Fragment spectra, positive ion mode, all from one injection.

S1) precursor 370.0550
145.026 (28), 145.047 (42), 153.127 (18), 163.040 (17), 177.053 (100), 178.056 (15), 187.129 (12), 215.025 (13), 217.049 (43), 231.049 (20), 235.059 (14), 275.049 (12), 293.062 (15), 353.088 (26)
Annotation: Tentative formulas, best first: C13H17NNaO8S+ 0.16. RT = 76 s

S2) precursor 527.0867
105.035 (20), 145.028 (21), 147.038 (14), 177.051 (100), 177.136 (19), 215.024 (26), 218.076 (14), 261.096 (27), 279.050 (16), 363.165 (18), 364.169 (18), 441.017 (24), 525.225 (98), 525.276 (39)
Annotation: Unassigned. RT = 89 s

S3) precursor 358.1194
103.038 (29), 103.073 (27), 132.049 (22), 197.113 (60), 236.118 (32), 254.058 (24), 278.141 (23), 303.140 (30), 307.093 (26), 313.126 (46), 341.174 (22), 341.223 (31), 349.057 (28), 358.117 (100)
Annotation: Low-mass fragments fit 103.038 C4H7O3+. RT = 115 s

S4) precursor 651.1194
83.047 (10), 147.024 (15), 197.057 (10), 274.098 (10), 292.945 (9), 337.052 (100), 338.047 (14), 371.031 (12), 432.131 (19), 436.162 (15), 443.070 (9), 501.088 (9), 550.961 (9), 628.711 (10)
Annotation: Best ion formula, uncertain: C26H28NaO18+. A better scan would help confirm this. Estimated probability 0.74. RT = 43 s.
Fragment ions: 371.031 = C7H15O17+

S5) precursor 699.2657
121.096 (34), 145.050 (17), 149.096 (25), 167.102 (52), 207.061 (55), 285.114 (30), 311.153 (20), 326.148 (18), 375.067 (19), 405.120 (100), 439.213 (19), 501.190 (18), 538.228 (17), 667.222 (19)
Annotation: Best ion formula, uncertain: C36H43O14+. A better scan would help confirm this. Estimated probability 0.75. RT = 202 s.
Fragment ions: 149.096 = C10H13O+ | 145.050 = C6H9O4+

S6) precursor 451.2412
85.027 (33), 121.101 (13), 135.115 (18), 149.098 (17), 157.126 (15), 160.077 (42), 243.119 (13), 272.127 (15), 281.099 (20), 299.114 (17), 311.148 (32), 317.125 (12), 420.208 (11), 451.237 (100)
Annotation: Low-mass fragments fit 121.101 C9H13+. Tentative formulas, best first: C23H35N2O7+ 0.16. RT = 159 s

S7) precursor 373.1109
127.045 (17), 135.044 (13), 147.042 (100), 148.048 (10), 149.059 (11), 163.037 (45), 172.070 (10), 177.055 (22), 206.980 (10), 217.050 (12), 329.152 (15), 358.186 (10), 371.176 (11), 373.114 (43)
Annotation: Best ion formula, uncertain: C16H21O10+. Estimated probability 0.57. RT = 78 s.
Fragment ions: 373.114 = C16H21O10+ precursor | 177.055 = C10H9O3+ | 163.037 = C9H7O3+ | 149.059 = C9H9O2+ | 147.042 = C9H7O2+ | 135.044 = C8H7O2+
Chance of each structure for C16H20O10 [M+H]+: O=C(C=Cc1ccc(O)c(O)c1)C(O)C(O)C(O)C(O)C(O)C(=O)CO, p=30% | other, p=70%

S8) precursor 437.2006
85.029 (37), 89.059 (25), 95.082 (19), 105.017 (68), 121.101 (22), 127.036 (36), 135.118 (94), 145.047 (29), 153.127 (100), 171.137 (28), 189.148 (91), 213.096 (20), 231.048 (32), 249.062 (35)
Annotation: Best ion formula, uncertain: C19H33O11+. Estimated probability 0.57. RT = 177 s.
Fragment ions: 249.062 = C9H13O8+ | 231.048 = C9H11O7+ | 213.096 = C7H17O7+ | 189.148 = C10H21O3+ | 171.137 = C10H19O2+ | 153.127 = C10H17O+ | 135.118 = C10H15+ | 121.101 = C9H13+ | 105.017 = C3H5O4+ | 89.059 = C4H9O2+ | 85.029 = C4H5O2+

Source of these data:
Organism or sample type: Citrus sinensis
MS platform: maXis 4G
Study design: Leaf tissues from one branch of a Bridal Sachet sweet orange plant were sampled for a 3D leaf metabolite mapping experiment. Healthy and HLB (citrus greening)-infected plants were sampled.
Extract: ethanol (100%)
Material: leaf
Study: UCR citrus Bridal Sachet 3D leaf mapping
